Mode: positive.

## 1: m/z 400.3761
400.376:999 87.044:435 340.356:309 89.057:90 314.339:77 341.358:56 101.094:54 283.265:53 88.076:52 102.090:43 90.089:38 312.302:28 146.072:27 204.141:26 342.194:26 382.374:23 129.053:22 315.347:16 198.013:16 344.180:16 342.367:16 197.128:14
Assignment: Composition C24H50NO3+; not identified further. This scan alone may not settle the call. Confidence 0.95. It comes off at 189 s.
Annotated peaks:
  400.376 C24H50NO3+ (precursor)
  340.356 C22H46NO+ (C2H4O2 lost)
  314.339 C20H44NO+ (C4H6O2 lost)
  283.265 C18H35O2+
  129.053 C6H9O3+
  102.090 C5H12NO+
  101.094 C6H13O+
  88.076 C4H10NO+
  87.044 C4H7O2+
Ranked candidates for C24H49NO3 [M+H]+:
  2-[2-hydroxyethyl(octadecyl)amino]ethyl acetate, CCCCCCCCCCCCCCCCCCN(CCO)CCOC(C)=O, p=0.36
  something else, p=0.64

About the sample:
Organism: Antarctic bacteria
Instrument: Agilent QTOF
Medium: ISP4
Treatment: sodium nitroprusside (SNP)
Title: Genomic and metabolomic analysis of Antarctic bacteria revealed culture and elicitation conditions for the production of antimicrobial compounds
Tags: Metabolome, Antarctic, Bacteria
